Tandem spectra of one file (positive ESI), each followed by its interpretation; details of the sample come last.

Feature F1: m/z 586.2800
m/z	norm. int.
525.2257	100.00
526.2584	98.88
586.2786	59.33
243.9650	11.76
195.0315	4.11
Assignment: Mass differences fit C2H4O2 to 526.2584. Ranked ion formulas (unconfirmed): C28H45NO10P+ 0.20. Observed at 172 s.

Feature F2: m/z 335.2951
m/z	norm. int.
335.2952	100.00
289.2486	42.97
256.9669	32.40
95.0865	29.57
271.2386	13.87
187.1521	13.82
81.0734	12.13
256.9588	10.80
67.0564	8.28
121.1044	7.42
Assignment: Ion formula probably C22H39O2+. Observed at 174 s.

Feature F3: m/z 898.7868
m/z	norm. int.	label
898.7884	100.00	precursor
601.5170	40.67	C37H70NaO4+
599.5040	22.28	C37H68NaO4+
881.7667	6.45
603.5394	2.75	C39H71O4+
880.5706	2.31
600.4949	1.43
863.6016	1.43
863.7758	1.43
895.8877	1.16
Assignment: Ion formula probably C55H105NNaO6+. This ion alone may not settle the call. Estimated probability 0.90. Observed at 209 s.

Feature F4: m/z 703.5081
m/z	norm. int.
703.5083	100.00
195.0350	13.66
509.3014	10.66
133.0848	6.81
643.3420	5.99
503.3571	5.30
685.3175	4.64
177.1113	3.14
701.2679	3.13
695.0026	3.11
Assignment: Unknown. Observed at 206 s.

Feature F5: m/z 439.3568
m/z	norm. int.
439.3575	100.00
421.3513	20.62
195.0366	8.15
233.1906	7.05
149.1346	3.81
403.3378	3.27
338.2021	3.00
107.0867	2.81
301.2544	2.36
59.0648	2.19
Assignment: Ion formula probably C30H47O2+. This scan alone may not settle the call. Observed at 199 s.

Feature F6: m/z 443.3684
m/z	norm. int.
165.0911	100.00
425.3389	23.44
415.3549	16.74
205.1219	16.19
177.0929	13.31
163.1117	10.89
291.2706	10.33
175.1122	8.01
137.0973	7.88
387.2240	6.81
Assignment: Low-mass fragments fit 137.0973 C9H13O+. Observed at 170 s.

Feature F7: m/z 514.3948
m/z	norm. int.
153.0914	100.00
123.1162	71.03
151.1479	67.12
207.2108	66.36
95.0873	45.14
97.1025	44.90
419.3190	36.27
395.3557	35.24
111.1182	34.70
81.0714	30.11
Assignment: Low-mass fragments fit 151.1479 C11H19+. Observed at 185 s.

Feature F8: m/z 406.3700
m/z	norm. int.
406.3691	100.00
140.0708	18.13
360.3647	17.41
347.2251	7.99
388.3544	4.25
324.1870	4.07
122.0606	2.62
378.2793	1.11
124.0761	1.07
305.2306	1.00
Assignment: Mass differences fit CH2O2 to 360.3647. Low-mass fragments fit 124.0761 C7H10NO+, 122.0606 C7H8NO+. Observed at 164 s.

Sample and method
Organism listed for the study: Homo sapiens/Rattus norvegicus
Sample: method: QTOF positive mode
Dataset: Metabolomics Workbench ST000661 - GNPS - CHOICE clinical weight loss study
Keywords: Metabolomics Workbench, ST000661, MS analysis
